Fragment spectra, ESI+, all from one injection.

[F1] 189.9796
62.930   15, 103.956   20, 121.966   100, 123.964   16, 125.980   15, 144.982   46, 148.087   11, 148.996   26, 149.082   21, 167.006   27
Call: No confident match or formula. tR 4.1 min.

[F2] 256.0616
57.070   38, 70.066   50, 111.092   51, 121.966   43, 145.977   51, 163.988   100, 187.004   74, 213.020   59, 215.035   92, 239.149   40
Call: Reads as iron adduct ion (FeC8H16N4O2+). tR 4.1 min.

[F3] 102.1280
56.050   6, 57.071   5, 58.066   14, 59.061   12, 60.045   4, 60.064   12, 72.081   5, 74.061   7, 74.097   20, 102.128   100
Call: C6H16N+; most likely C6H15N as [M+H]+. No structure assigned. tR 4.1 min.

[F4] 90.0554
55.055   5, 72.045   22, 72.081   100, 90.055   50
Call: C3H8NO2+; most likely C3H7NO2 as [M+H]+. No structure assigned. tR 4.0 min.

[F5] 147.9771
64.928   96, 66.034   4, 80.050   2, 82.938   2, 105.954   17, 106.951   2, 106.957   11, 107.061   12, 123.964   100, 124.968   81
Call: Reads as inorganic or metal-containing ion. tR 3.9 min.

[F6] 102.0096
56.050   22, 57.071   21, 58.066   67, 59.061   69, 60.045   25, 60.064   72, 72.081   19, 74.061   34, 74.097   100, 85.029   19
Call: Unassigned. tR 4.0 min.

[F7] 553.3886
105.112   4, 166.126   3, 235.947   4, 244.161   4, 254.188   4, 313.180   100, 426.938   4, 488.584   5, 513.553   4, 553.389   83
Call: Formula candidates: C35H53O5+, score 0.31. tR 3.9 min.

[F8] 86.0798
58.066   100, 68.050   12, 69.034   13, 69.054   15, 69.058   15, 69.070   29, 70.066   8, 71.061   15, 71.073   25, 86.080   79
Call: The ion is C4H9N2+. The selected precursor is its M+1 isotope peak. tR 4.1 min.

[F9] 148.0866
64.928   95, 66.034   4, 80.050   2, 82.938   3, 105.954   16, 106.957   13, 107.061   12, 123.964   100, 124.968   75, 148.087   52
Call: Best ion formula, uncertain: C8H10N3+. Some main peaks are unassigned, so the spectrum may be mixed. tR 4.1 min.

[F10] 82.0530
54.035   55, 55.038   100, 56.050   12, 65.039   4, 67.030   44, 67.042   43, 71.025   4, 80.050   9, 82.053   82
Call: Fragments with one fitting formula: 67.030 C3H3N2+, 54.035 C3H4N+. tR 4.2 min.

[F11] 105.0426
55.019   12, 60.081   5, 61.085   7, 62.930   49, 64.019   100 "C4H2N+ (loss of C2H3N)", 95.049   8, 105.045   78 "precursor"
Call: Best ion formula, uncertain: C6H5N2+. tR 4.1 min.

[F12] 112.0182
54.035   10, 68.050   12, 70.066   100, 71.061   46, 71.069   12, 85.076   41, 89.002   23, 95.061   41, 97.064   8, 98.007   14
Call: Not annotated. tR 3.8 min.

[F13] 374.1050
74.911   3, 84.092   3, 87.044   4 "C4H7O2+", 296.073   21 "C11H15NNaO7+ (loss of C2H6O3)", 314.083   15 "C11H17NNaO8+ (loss of C2H4O2)", 356.094   76 "C13H19NNaO9+ (loss of H2O)", 374.104   100 "precursor"
Call: C13H21NNaO10+; most likely C13H21NO10 as [M+Na]+. No structure assigned. tR 3.9 min.
Structure candidates for C13H21NO10 [M+Na]+, most likely first: N-Acetyl-9-O-acetylneuraminic acid, CC(=O)NC1C(O)CC(O)(C(=O)O)OC1C(O)C(O)COC(C)=O (0.21) | CC(=O)NC1C(OC(C)=O)CC(O)(C(=O)O)OC1C(O)C(O)CO (0.18) | 7-O-Acetyl-N-acetylneuraminic acid, CC(=O)NC1C(O)CC(O)(C(=O)O)OC1C(OC(C)=O)C(O)CO (0.11) | CC(=O)N(C(C)=O)C1C(O)CC(O)(C(=O)O)OC1C(O)C(O)CO (0.04) | something else (0.46)

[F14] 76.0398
58.029   15 "C2H4NO+ (loss of H2O)", 58.066   7, 59.037   82, 59.074   1, 76.040   100 "precursor"
Call: Best ion formula, uncertain: C2H6NO2+. tR 4.1 min.
Structure candidates for C2H5NO2 [M+H]+, most likely first: N,N-dihydroxyethenamine, C=CN(O)O (0.11) | Glycine, NCC(=O)O (0.08) | Nitroethane, CC[N+](=O)[O-] (0.06) | 2-hydroxyacetamide, NC(=O)CO (0.05) | Acetohydroxamic acid, CC(=O)NO (0.04) | something else (0.66)

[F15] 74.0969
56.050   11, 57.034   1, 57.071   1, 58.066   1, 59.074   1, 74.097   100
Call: C4H12N+; most likely C4H11N as [M+H]+. No structure assigned. tR 3.9 min.

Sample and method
Instrument: q-exactive plus
Run type: blank
Title: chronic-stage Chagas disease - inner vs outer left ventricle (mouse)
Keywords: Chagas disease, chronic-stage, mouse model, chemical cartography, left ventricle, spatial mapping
